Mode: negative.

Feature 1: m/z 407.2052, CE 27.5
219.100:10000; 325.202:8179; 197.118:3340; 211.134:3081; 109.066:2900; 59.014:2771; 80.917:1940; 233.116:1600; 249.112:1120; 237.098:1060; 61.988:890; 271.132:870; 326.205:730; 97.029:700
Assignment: Fragments with one fitting formula: 109.066 C7H9O-, 97.029 C5H5O2-, 59.014 C2H3O2-.

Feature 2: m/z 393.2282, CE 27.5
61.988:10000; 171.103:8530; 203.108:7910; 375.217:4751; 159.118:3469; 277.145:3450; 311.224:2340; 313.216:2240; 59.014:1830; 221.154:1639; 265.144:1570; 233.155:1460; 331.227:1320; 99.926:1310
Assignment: Best ion formula, uncertain: C22H33O6-.
Peak assignments: 59.014: C2H3O2-; 159.118: C12H15-; 171.103: C9H15O3-; 203.108: C13H15O2-; 221.154: C14H21O2-; 233.155: C15H21O2-; 277.145: C16H21O4-; 311.224: C18H31O4- (loss of C4H2O2); 375.217: C22H31O5- (loss of H2O)

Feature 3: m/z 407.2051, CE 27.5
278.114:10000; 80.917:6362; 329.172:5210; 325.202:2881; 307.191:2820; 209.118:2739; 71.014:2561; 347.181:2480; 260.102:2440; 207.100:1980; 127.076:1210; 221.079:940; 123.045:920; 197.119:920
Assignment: Fragments with one fitting formula: 127.076 C7H11O2-, 123.045 C7H7O2-, 71.014 C3H3O2-.

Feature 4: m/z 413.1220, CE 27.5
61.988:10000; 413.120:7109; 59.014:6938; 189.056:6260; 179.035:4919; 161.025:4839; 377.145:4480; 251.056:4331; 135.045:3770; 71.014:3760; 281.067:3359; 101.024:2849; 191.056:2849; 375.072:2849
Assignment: Fragments with one fitting formula: 101.024 C4H5O3-, 71.014 C3H3O2-, 59.014 C2H3O2-.

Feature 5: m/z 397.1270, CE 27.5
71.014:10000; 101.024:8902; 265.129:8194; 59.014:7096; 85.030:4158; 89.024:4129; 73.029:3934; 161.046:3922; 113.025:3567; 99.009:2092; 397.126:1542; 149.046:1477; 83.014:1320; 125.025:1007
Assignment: Formula candidates: C15H26O10P- 0.86. The first would be C15H27O10P as [M-H]-. Under C15H26O10P-: peaks explained: 265.129 C11H21O7-, 161.046 C6H9O5-, 149.046 C5H9O5-, 125.025 C6H5O3-, 113.025 C5H5O3-, 101.024 C4H5O3-, 99.009 C4H3O3-, 89.024 C3H5O3-, 85.030 C4H5O2-, 83.014 C4H3O2-, 73.029 C3H5O2-, 71.014 C3H3O2-, 59.014 C2H3O2-.

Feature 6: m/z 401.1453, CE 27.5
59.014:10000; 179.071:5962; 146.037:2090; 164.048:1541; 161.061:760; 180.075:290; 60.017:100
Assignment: Tentatively coniferin, COc1cc(C=CCO)ccc1OC1OC(CO)C(O)C(O)C1O or a related isomer (C16H22O8, [M+CH3COO]-).
Peak assignments: 59.014: C2H3O2-; 146.037: C9H6O2-•; 161.061: C10H9O2-; 164.048: C9H8O3-•; 179.071: C10H11O3-
Candidates for C16H22O8 [M+CH3COO]-, with the chance of each: coniferin, COc1cc(C=CCO)ccc1OC1OC(CO)C(O)C(O)C1O 65%; COc1ccc(C=CCO)cc1OC1OC(CO)C(O)C(O)C1O 3%; not listed 32%

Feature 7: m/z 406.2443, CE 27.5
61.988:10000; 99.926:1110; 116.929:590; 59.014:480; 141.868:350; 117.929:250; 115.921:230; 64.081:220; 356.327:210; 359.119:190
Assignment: Formula candidates: C19H36NO8- 0.60.

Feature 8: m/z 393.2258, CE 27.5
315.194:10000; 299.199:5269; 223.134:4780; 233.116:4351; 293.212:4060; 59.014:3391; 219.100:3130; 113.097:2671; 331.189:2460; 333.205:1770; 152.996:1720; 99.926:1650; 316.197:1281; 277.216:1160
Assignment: Neutral losses: C2H4O2 to 333.205. Fragments with one fitting formula: 113.097 C7H13O-, 59.014 C2H3O2-.

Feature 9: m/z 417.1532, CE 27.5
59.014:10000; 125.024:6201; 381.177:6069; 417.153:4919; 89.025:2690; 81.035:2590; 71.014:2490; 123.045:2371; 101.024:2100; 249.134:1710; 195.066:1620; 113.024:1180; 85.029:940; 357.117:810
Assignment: Neutral losses: HCl to 381.177. Fragments with one fitting formula: 125.024 C6H5O3-, 123.045 C7H7O2-, 113.024 C5H5O3-, 101.024 C4H5O3-, 89.025 C3H5O3-, 85.029 C4H5O2-, 81.035 C5H5O-, 71.014 C3H3O2-, 59.014 C2H3O2-. Often a marker: 89.025 (lactate); isomers are possible.

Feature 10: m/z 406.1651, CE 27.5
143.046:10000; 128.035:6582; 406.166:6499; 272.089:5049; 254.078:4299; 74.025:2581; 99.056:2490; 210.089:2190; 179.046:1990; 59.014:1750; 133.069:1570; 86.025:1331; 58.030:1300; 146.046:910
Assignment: Tentatively CCCCCC(O)SCC(NC(=O)CCC(N)C(=O)O)C(=O)NCC(=O)O or a related isomer (C16H29N3O7S, [M-H]-).
Peak assignments: 58.030: C2H4NO-; 59.014: C2H3O2-; 74.025: C2H4NO2-; 86.025: C3H4NO2-; 99.056: C4H7N2O-; 128.035: C5H6NO3-; 133.069: C6H13OS-; 143.046: C5H7N2O3-; 146.046: C5H8NO4-; 179.046: C8H7N2O3-; 210.089: C9H12N3O3-; 254.078: C10H12N3O5-; 272.089: C10H14N3O6-; 406.166: C16H28N3O7S- (precursor)

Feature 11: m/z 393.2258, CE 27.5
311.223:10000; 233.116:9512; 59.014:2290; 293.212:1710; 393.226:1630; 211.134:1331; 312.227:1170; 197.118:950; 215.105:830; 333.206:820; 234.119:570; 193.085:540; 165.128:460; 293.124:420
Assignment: Fragments with one fitting formula: 59.014 C2H3O2-.

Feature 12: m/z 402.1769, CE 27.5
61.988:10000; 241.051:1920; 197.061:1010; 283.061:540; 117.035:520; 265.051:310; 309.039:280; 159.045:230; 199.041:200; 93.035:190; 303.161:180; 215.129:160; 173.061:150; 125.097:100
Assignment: Formula candidates: C18H28NO9- 0.89. Under C18H28NO9-: assigned ions: 197.061 C13H9O2-, 117.035 C8H5O-.

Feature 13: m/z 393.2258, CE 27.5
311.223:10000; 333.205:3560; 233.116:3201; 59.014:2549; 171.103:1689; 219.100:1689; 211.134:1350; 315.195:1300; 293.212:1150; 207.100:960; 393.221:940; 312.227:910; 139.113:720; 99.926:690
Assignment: Neutral losses: C2H4O2 to 333.205. Fragments with one fitting formula: 171.103 C9H15O3-, 59.014 C2H3O2-.

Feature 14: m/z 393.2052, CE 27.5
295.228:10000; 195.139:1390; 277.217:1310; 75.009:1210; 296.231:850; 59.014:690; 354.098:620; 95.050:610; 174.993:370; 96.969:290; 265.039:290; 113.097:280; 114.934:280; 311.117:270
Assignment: Neutral losses: H3PO4 to 295.228. Formula candidates: C18H34O7P- 0.76. The first would be C18H35O7P as [M-H]-. Under C18H34O7P-: main product ions: 295.228 C18H31O3-, 195.139 C12H19O2-, 95.050 C6H7O-, 75.009 C2H3O3-, 59.014 C2H3O2-.

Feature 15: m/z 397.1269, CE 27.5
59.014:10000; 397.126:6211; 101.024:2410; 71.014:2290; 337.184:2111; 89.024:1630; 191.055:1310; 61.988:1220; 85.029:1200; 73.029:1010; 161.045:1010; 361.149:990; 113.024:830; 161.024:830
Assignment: Best ion formula, uncertain: C16H26ClO9-.
Peak assignments: 59.014: C2H3O2-; 71.014: C3H3O2-; 73.029: C3H5O2-; 85.029: C4H5O2-; 89.024: C3H5O3-; 101.024: C4H5O3-; 113.024: C5H5O3-; 161.024: C9H5O3-; 161.045: C6H9O5-; 397.126: C16H26ClO9- (precursor)
